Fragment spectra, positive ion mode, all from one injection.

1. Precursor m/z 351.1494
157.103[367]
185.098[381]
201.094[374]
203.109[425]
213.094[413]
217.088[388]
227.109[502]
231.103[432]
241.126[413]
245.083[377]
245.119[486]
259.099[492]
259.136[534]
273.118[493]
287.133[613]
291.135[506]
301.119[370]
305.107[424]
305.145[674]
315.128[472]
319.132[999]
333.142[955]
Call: Probably not a sample metabolite as such: calcium adduct ion, CaC12H29N3O4S+. Retention time: 311 s.

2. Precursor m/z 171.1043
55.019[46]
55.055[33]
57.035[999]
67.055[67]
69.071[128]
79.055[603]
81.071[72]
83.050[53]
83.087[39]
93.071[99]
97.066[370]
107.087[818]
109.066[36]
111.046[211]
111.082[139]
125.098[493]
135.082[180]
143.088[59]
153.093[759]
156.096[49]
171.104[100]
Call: Mass differences fit H2O to 153.093, 2 H2O to 135.082, CH2O2 to 125.098, CH2O2 + H2O to 107.087. Retention time: 311 s.

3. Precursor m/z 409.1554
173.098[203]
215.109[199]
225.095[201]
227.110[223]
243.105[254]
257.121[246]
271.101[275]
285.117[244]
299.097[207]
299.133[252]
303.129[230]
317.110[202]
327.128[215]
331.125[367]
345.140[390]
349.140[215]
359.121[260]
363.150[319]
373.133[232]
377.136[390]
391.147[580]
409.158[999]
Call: Probably not a sample metabolite as such: calcium adduct ion, CaC16H32NO6Cl+. Retention time: 314 s.

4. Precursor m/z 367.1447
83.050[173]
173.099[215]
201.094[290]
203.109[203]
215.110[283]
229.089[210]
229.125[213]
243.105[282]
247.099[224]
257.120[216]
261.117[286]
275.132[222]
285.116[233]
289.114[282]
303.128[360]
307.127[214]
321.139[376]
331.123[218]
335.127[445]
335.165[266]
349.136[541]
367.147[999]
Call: Mass differences fit 2 H2O to 331.123, CH2O2 to 321.139, CH2O2 + H2O to 303.128. Retention time: 315 s.

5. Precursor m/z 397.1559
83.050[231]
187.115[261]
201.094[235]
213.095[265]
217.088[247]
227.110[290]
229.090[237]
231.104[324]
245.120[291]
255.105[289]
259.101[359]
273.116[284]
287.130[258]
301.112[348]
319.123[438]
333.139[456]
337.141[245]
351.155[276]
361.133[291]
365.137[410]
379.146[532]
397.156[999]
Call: Probably not a sample metabolite as such: calcium adduct ion, CaC15H32NO6Cl+. Retention time: 315 s.

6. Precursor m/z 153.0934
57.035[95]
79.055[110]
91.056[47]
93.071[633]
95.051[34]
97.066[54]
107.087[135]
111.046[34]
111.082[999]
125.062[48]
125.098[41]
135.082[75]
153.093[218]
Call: Mass differences fit C2H2O to 111.082, CH2O2 to 107.087, C2H4O2 to 93.071. Retention time: 316 s.

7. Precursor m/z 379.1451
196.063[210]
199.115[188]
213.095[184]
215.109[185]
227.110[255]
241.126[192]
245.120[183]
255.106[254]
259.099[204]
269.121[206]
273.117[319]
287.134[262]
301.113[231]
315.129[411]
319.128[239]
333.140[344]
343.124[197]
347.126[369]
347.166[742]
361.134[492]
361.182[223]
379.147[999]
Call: Mass differences fit H2O to 361.134, 2 H2O to 343.124, CH2O2 to 333.140, CH2O2 + H2O to 315.129. Retention time: 317 s.

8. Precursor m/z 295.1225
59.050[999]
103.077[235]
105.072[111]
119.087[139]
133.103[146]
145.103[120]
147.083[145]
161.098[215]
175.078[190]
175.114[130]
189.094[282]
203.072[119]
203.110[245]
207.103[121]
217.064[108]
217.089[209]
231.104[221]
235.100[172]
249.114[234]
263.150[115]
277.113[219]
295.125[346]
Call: Mass differences fit C2H4O2 to 235.100. Retention time: 318 s.

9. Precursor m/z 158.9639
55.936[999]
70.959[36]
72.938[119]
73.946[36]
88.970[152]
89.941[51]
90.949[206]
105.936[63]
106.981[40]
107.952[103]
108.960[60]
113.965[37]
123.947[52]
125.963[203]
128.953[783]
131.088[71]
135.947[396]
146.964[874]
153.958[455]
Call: Likely inorganic or metal-containing ion. Retention time: 319 s.

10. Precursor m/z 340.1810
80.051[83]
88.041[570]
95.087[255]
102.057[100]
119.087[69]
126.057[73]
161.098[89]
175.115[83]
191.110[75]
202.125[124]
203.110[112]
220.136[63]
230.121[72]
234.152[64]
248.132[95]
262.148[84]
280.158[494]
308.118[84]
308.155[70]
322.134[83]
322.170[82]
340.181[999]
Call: Probably not a sample metabolite as such: calcium adduct ion, CaC16H30NO4+. Retention time: 320 s.

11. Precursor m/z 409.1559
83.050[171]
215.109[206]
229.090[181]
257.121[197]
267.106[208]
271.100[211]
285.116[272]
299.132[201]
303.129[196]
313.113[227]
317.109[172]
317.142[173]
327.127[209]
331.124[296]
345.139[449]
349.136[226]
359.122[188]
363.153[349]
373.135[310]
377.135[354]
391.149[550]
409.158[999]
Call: Probably not a sample metabolite as such: calcium adduct ion, CaC14H31N3O6S+. Retention time: 320 s.

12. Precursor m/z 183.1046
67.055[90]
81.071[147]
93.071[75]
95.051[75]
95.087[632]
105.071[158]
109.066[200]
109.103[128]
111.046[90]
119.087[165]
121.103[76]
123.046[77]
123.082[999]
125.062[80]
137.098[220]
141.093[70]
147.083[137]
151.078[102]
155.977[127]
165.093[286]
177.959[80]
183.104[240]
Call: Mass differences fit H2O to 165.093, CH4O to 151.078, 2 H2O to 147.083, CH2O2 to 137.098. Retention time: 320 s.

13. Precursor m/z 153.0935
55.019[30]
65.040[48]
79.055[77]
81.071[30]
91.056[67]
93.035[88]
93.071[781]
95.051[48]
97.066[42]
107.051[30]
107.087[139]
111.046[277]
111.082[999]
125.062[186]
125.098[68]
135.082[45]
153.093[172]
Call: Mass differences fit C2H4 to 125.062, C2H2O to 111.082, C3H6 to 111.046, C2H4O2 to 93.071. Retention time: 322 s.

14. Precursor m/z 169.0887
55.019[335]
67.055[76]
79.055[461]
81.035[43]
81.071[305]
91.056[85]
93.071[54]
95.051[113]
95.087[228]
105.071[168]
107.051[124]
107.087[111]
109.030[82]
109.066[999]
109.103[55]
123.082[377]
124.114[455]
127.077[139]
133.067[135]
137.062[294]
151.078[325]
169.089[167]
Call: Mass differences fit H2O to 151.078, CH4O to 137.062, CH2O2 to 123.082, C2H4O2 to 109.066. Retention time: 322 s.

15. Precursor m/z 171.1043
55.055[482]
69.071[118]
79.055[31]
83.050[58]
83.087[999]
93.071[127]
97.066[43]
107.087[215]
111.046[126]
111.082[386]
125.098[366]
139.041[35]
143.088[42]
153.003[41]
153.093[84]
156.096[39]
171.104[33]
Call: Mass differences fit CH2O2 to 125.098, C2H4O2 to 111.082, CH2O2 + H2O to 107.087. Retention time: 323 s.

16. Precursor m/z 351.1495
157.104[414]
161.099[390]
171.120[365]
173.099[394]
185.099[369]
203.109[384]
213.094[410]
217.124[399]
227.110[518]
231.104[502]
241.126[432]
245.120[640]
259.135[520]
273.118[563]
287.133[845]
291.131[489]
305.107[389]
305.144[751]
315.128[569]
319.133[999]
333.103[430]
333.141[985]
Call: Probably not a sample metabolite as such: calcium adduct ion, CaC12H29N3O4S+. Retention time: 323 s.

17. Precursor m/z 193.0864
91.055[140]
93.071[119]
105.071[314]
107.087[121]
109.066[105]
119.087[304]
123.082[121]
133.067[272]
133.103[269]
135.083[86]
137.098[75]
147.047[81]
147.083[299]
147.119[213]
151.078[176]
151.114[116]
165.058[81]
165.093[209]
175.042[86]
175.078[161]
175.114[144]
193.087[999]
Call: Mass differences fit C3H2O3 to 107.087. Retention time: 323 s.

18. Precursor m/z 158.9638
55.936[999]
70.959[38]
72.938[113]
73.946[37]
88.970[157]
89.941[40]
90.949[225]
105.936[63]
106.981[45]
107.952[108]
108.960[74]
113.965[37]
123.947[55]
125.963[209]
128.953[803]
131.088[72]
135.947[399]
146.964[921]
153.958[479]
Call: Likely inorganic or metal-containing ion. Retention time: 324 s.

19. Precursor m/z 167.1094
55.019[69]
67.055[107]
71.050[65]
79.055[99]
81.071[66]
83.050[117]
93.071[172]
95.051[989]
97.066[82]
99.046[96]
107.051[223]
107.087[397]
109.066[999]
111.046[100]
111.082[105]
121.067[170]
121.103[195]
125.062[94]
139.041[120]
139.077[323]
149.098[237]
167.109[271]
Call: Mass differences fit H2O to 149.098, C2H4 to 139.077, CH2O2 to 121.103, C2H4O2 to 107.087. Retention time: 325 s.

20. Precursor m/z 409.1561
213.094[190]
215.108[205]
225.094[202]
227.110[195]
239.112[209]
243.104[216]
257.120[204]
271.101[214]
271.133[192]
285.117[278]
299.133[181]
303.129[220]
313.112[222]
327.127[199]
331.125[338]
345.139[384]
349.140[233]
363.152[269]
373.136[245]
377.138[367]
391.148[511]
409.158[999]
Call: Probably not a sample metabolite as such: calcium adduct ion, CaC14H31N3O6S+. Retention time: 326 s.

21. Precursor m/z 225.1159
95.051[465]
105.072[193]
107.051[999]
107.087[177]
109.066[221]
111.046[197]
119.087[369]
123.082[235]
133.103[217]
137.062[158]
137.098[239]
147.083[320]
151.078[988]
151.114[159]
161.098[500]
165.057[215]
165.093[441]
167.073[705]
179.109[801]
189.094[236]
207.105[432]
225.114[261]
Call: Mass differences fit H2O to 207.105, 2 H2O to 189.094, CH2O2 to 179.109. Retention time: 328 s.

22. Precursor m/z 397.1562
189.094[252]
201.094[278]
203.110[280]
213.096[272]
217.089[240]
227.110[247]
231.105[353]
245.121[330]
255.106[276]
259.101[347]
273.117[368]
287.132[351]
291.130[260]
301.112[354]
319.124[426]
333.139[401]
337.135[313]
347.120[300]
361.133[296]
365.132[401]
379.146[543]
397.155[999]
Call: Probably not a sample metabolite as such: calcium adduct ion, CaC18H30N2O3Cl+. Retention time: 328 s.

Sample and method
Source given for the study: environmental samples
Method: laboratory 16
Extract: PPL solid-phase extraction
Material: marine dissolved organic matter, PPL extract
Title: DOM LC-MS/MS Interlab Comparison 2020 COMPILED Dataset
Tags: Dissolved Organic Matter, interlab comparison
